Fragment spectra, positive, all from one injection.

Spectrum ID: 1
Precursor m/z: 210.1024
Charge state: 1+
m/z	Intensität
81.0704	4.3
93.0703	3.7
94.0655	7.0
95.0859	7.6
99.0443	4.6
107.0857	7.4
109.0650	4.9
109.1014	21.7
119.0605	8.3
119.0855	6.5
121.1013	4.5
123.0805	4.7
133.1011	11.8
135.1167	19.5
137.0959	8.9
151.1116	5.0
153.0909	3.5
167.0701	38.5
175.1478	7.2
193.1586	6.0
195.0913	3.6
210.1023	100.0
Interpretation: By mass alone: 135.1167 C10H15+, 133.1011 C10H13+, 119.0855 C9H11+, 94.0655 C6H8N+, 93.0703 C7H9+, 81.0704 C6H9+. No formula scored well. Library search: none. Retention time: 2.7 min.

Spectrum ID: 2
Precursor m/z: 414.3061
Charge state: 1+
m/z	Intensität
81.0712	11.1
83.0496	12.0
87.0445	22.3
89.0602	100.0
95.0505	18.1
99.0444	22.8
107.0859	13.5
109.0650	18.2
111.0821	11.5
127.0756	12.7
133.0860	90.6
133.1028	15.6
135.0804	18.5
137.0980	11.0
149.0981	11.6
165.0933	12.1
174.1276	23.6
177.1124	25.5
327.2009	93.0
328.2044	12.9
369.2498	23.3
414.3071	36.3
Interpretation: Ion formula probably C19H44NO8+. Retention time: 2.8 min.
Annotated peaks: m/z 83.0496 C5H7O+ | m/z 87.0445 C4H7O2+ | m/z 89.0602 C4H9O2+ | m/z 99.0444 C5H7O2+ | m/z 107.0859 C8H11+ | m/z 109.0650 C7H9O+ | m/z 127.0756 C7H11O2+ | m/z 133.0860 C6H13O3+ | m/z 135.0804 C9H11O+ | m/z 174.1276 C12H16N+ | m/z 177.1124 C8H17O4+ | m/z 327.2009 C14H31O8+ (loss of C5H13N) | m/z 369.2498 C17H37O8+ (loss of C2H7N) | m/z 414.3071 C19H44NO8+ (precursor)

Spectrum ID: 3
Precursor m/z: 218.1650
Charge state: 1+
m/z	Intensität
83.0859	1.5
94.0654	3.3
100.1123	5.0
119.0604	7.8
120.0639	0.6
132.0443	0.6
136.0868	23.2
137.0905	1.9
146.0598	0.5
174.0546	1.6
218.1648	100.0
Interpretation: [M+H]+ of C13H19N3; a weak lead is 2-cyclohexyl-1-phenylguanidine, NC(=NC1CCCCC1)Nc1ccccc1 or something close to it. Retention time: 2.8 min.
Annotated peaks: m/z 83.0859 C6H11+ | m/z 94.0654 C6H8N+ | m/z 100.1123 C6H14N+ | m/z 119.0604 C7H7N2+ (loss of C6H13N) | m/z 136.0868 C7H10N3+ (loss of C6H10) | m/z 218.1648 C13H20N3+ (precursor)
Possible structures for C13H19N3 [M+H]+ (probability): 2-cyclohexyl-1-phenylguanidine, NC(=NC1CCCCC1)Nc1ccccc1: 35% | none of these: 65%

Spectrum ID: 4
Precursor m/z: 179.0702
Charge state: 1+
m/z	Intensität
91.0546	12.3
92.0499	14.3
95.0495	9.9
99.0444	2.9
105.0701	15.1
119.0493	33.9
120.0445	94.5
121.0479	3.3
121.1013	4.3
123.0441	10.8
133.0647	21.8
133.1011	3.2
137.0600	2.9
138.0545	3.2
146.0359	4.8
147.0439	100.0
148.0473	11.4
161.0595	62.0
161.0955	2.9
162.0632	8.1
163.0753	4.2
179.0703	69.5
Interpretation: [M+H]+ of C10H10O3; probably Coniferyl aldehyde, COc1cc(C=CC=O)ccc1O or a near isomer. Retention time: 2.7 min.
Annotated peaks: m/z 91.0546 C7H7+ (loss of C3H4O3) | m/z 95.0495 C6H7O+ (loss of C4H4O2) | m/z 105.0701 C8H9+ (loss of C2H2O3) | m/z 119.0493 C8H7O+ (loss of C2H4O2) | m/z 123.0441 C7H7O2+ (loss of C3H4O) | m/z 133.0647 C9H9O+ (loss of CH2O2) | m/z 147.0439 C9H7O2+ (loss of CH4O) | m/z 161.0595 C10H9O2+ (loss of H2O) | m/z 179.0703 C10H11O3+ (precursor)
Possible structures for C10H10O3 [M+H]+ (probability): Coniferyl aldehyde, COc1cc(C=CC=O)ccc1O: 46% | 3-(3-hydroxy-4-methoxyphenyl)prop-2-enal, COc1ccc(C=CC=O)cc1O: 7% | 3-(2-hydroxy-3-methoxyphenyl)prop-2-enal, COc1cccc(C=CC=O)c1O: 4% | none of these: 43%

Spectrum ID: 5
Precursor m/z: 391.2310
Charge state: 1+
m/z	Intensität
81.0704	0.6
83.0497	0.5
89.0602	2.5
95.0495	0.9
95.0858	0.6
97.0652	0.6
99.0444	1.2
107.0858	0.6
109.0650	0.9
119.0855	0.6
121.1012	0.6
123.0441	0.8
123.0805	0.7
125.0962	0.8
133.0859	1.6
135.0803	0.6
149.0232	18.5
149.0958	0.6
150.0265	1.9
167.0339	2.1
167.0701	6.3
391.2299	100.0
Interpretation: Composition C17H36NaO8+; not identified further. This ion alone may not settle the call. Retention time: 2.7 min.

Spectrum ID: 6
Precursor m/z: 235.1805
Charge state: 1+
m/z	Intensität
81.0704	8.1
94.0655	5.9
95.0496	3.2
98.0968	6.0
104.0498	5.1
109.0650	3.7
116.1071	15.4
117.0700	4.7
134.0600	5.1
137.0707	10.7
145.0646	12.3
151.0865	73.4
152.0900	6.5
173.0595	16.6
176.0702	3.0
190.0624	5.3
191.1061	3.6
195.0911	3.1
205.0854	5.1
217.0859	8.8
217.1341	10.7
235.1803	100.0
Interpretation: Ion formula probably C14H23N2O+. Retention time: 2.8 min.
Annotated peaks: m/z 81.0704 C6H9+ | m/z 94.0655 C6H8N+ | m/z 95.0496 C6H7O+ | m/z 98.0968 C6H12N+ | m/z 104.0498 C7H6N+ | m/z 109.0650 C7H9O+ | m/z 116.1071 C6H14NO+ | m/z 117.0700 C9H9+ | m/z 134.0600 C8H8NO+ | m/z 137.0707 C7H9N2O+ (loss of C7H14) | m/z 151.0865 C8H11N2O+ (loss of C6H12) | m/z 235.1803 C14H23N2O+ (precursor)

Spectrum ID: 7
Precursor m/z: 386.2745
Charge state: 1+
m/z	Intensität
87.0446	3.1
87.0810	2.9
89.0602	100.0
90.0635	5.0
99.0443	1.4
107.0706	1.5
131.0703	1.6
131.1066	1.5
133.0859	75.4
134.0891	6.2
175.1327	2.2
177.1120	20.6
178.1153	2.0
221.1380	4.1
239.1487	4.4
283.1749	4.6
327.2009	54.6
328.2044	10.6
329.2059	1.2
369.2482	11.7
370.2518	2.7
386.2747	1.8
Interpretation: Tentatively CC(C)OCCOCCOCCOCCOCCOCCOCCO (C17H36O8, [M+NH4]+). Retention time: 2.7 min.
Annotated peaks: m/z 89.0602 C4H9O2+ | m/z 133.0859 C6H13O3+ | m/z 177.1120 C8H17O4+ | m/z 239.1487 C10H23O6+ | m/z 283.1749 C12H27O7+ | m/z 327.2009 C14H31O8+ (loss of C3H9N) | m/z 369.2482 C17H37O8+ (loss of NH3) | m/z 386.2747 C17H40NO8+ (precursor)
Possible structures for C17H36O8 [M+NH4]+ (probability): CC(C)OCCOCCOCCOCCOCCOCCOCCO: 52% | none of these: 48%

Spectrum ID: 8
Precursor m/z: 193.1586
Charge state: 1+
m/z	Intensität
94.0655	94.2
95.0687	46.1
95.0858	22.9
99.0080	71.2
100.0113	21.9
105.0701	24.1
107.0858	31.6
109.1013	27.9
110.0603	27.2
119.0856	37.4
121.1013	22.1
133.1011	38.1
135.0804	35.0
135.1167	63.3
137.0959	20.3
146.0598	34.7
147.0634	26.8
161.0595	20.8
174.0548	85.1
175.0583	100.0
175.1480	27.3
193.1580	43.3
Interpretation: Ion C13H21O+, likely [M+H]+ of C13H20O; structure open. Some main peaks are unassigned, so the spectrum may be mixed. Retention time: 2.8 min.

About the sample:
Species named by the depositors: Bike
MS platform: Q Exactive
Preparation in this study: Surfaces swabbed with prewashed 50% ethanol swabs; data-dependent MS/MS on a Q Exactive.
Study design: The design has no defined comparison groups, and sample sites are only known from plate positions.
Run details: material: swab of bike, helmet or lock surface; setting: bike and helmet surfaces; extract: 50% ethanol swab
Project: Wide MS Course Human Habitat Group 1
